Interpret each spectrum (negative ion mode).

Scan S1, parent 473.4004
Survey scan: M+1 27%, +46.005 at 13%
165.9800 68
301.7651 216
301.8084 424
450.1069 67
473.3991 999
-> Best ion formula, uncertain: C31H53O3-. This scan alone may not settle the call. It comes off at 517 s. Energy setting: 40.

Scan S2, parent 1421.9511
152.9950 548 C3H6O5P-
253.2172 686 C16H29O2-
279.2329 499 C18H31O2-
281.2467 118
301.7781 53
305.2477 139 C20H33O2-
389.2092 149 C19H34O6P-
415.2258 109 C21H36O6P-
637.2967 52
643.4327 79
669.4512 217
693.4536 66
695.4635 206
1421.9446 999 C79H139O17P2- precursor
-> Best ion formula, uncertain: C79H139O17P2-. Confidence 0.80. It comes off at 517 s. Energy setting: 40.

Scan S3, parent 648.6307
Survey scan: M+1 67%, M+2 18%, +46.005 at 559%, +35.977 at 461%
72.0696 29
237.2229 124 C16H29O-
263.2382 66 C18H31O-
266.2495 40 C17H32NO-
349.3482 166 C24H45O-
365.3772 34
366.3746 92 C24H48NO-
367.3569 88 C24H47O2-
392.3898 542 C26H50NO-
408.3857 53
600.6080 45 C41H78NO- loss of CH4O2
616.6047 43 C41H78NO2- loss of CH4O
618.6159 57
648.6303 999 C42H82NO3- precursor
-> Tentatively the lipid Cer 42:1;O2 (C42H83NO3, [M-H]-). Confidence 0.58. It comes off at 518 s. Energy setting: 40.

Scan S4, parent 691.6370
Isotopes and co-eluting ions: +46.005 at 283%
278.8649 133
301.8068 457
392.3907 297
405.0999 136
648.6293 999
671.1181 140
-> Reads as inorganic or metal-containing ion. Confidence 0.80. It comes off at 518 s. Energy setting: 40.

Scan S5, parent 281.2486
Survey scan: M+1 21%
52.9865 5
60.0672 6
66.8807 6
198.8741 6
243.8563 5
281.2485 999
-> Best ion formula, uncertain: C18H33O2-. This scan alone may not settle the call. It comes off at 519 s. Energy setting: 40.

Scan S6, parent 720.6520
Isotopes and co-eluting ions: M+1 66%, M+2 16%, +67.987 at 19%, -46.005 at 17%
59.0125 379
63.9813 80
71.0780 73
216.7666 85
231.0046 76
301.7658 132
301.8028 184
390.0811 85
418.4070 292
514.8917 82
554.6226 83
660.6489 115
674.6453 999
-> Best ion formula, uncertain: C45H86NO5-. This scan alone may not settle the call. It comes off at 519 s. Energy setting: 40.

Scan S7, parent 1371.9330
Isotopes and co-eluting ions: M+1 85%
96.9685 48
152.9949 412 C3H6O5P-
253.2174 999 C16H29O2-
281.2485 199 C18H33O2-
301.7944 23
389.2102 196 C19H34O6P-
407.2205 57 C19H36O7P-
417.2430 24
643.4360 257
671.4662 248
699.4600 21
779.4267 21
807.4659 23
1371.9323 768 C75H137O17P2- precursor
-> Best ion formula, uncertain: C75H137O17P2-. Confidence 0.61. It comes off at 520 s. Energy setting: 40.

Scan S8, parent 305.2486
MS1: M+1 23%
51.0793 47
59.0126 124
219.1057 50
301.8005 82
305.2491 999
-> Best ion formula, uncertain: C20H33O2-. This scan alone may not settle the call. It comes off at 520 s. Energy setting: 40.

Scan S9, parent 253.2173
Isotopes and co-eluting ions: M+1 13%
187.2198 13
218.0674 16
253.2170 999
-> Best ion formula, uncertain: C16H29O2-. This scan alone may not settle the call. It comes off at 521 s. Energy setting: 40.

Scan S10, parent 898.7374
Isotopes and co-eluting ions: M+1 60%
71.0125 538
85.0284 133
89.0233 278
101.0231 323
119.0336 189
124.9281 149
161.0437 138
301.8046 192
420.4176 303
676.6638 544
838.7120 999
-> C52H100NO10-; most likely C50H97NO8 as [M+CH3COO]-. No structure assigned. It comes off at 521 s. Energy setting: 40.

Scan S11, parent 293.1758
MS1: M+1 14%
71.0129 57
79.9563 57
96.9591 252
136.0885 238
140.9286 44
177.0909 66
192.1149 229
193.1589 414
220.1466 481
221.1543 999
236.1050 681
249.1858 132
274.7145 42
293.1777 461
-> Neutral losses: CO2 to 249.1858. Tentative formulas, best first: C17H25O4-, score 0.65. Under C17H25O4-: main product ions: 249.1858 C16H25O2-, 221.1543 C14H21O2-, 193.1589 C13H21O-, 177.0909 C11H13O2-, 71.0129 C3H3O2-. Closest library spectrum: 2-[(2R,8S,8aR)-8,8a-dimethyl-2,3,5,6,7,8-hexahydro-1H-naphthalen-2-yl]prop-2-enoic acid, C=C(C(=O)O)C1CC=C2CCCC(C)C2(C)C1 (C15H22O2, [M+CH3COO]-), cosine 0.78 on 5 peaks; too weak to name it. It comes off at 521 s. Energy setting: 40.

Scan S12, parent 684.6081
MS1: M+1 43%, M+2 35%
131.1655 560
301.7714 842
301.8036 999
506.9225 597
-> Reads as inorganic or metal-containing ion. Confidence 0.65. It comes off at 522 s. Energy setting: 40.

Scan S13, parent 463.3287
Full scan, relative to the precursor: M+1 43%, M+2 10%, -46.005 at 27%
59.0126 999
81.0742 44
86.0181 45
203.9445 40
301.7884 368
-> Best ion formula, uncertain: C24H47O8-. This scan alone may not settle the call. It comes off at 522 s. Energy setting: 40.

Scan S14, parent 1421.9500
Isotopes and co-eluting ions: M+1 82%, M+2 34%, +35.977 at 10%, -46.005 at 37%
152.9949 686 C3H6O5P-
253.2174 999 C16H29O2-
277.2184 52
279.2343 143
281.2490 350 C18H33O2-
301.8009 69
303.2352 137
389.2101 197 C19H34O6P-
407.2221 55 C26H31O4-
643.4368 62
671.4719 244
693.4542 212
721.4855 60
1421.9503 765 C79H139O17P2- precursor
-> Best ion formula, uncertain: C79H139O17P2-. Likely class: Glycerophospholipids. This scan alone may not settle the call. Confidence 0.79. It comes off at 522 s. Energy setting: 40.

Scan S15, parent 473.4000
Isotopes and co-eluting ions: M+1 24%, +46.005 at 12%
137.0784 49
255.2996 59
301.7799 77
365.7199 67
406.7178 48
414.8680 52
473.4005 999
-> Best ion formula, uncertain: C31H53O3-. This scan alone may not settle the call. It comes off at 522 s. Energy setting: 40.

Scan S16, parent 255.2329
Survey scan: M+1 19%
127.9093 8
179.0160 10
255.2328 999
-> Best ion formula, uncertain: C16H31O2-. This scan alone may not settle the call. It comes off at 522 s. Energy setting: 40.

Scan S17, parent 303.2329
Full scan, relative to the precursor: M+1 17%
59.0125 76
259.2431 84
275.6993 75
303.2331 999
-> Composition C20H31O2-; not identified further. This scan alone may not settle the call. It comes off at 523 s. Energy setting: 40.

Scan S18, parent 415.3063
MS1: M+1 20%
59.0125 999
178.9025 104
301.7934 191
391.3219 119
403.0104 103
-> Best ion formula, uncertain: C23H43O6-. This scan alone may not settle the call. It comes off at 524 s. Energy setting: 40.

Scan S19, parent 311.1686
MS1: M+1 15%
105.9811 21
183.0114 377 C8H7O3S-
301.7985 33
311.1686 999 C17H27O3S- precursor
-> C17H27O3S-; most likely C17H28O3S as [M-H]-. No structure assigned. Likely class: Benzene and substituted derivatives. This scan alone may not settle the call. Confidence 0.92. It comes off at 524 s. Energy setting: 40.
Structure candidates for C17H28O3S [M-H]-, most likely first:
4-undecan-3-ylbenzenesulfonic acid, CCCCCCCCC(CC)c1ccc(S(=O)(=O)O)cc1 12%
4-undecan-6-ylbenzenesulfonic acid, CCCCCC(CCCCC)c1ccc(S(=O)(=O)O)cc1 10%
C11-LAS, CCCCCCC(CCCC)c1ccc(S(=O)(=O)O)cc1 6%
4-undecan-2-ylbenzenesulfonic acid, CCCCCCCCCC(C)c1ccc(S(=O)(=O)O)cc1 6%
other 66%

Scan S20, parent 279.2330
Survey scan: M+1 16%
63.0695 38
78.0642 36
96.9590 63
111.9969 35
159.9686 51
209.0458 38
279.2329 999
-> Best ion formula, uncertain: C18H31O2-. This scan alone may not settle the call. It comes off at 524 s. Energy setting: 40.

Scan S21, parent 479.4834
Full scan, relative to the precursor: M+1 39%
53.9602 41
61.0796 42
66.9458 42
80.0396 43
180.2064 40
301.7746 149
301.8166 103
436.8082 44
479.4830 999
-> Best ion formula, uncertain: C32H63O2-. This scan alone may not settle the call. It comes off at 524 s. Energy setting: 40.

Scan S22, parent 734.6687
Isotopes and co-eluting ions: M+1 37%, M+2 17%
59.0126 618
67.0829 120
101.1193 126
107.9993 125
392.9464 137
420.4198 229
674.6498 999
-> Best ion formula, uncertain: C46H88NO5-. This scan alone may not settle the call. It comes off at 524 s. Energy setting: 40.

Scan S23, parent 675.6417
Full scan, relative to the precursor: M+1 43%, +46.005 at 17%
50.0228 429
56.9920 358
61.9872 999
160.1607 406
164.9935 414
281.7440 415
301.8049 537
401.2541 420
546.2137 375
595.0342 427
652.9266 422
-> Reads as inorganic or metal-containing ion. This scan alone may not settle the call. Confidence 0.78. It comes off at 525 s. Energy setting: 40.

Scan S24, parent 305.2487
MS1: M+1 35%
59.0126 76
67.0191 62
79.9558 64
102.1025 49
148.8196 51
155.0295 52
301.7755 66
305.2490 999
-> Best ion formula, uncertain: C20H33O2-. This scan alone may not settle the call. It comes off at 525 s. Energy setting: 40.

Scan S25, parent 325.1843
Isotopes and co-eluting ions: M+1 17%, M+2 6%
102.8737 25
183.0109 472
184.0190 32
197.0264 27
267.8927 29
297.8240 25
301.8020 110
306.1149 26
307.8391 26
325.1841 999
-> Composition C18H29O3S-; not identified further. This scan alone may not settle the call. It comes off at 525 s. Energy setting: 40.

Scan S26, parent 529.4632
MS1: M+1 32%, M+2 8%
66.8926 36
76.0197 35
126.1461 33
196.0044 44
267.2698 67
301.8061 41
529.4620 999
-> Best ion formula, uncertain: C35H61O3-. This scan alone may not settle the call. It comes off at 525 s. Energy setting: 40.

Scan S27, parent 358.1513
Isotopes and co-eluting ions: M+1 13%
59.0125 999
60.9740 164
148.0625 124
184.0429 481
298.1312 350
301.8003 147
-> Best ion formula, uncertain: C16H24NO8-. It comes off at 525 s. Energy setting: 40.

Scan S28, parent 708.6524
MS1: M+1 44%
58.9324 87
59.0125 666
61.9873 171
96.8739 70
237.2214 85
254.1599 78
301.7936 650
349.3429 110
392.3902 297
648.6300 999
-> Composition C44H86NO5-; not identified further. This scan alone may not settle the call. It comes off at 526 s. Energy setting: 40.

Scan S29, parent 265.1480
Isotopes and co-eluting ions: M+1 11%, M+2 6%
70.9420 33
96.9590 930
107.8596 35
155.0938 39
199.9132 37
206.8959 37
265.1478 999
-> Best ion formula, uncertain: C12H25O4S-. This scan alone may not settle the call. It comes off at 526 s. Energy setting: 40.

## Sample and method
Organism: Homo sapiens; Rickettsia parkeri
Instrument: Thermo Q Exactive HF hybrid Orbitrap
Study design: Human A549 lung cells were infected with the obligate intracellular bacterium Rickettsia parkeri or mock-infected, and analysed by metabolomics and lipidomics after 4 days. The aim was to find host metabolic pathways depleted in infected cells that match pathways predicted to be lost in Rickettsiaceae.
This injection: treatment: Rickettsia parkeri infection; time: 4 days; strain: A549; material: A549 cells
Title: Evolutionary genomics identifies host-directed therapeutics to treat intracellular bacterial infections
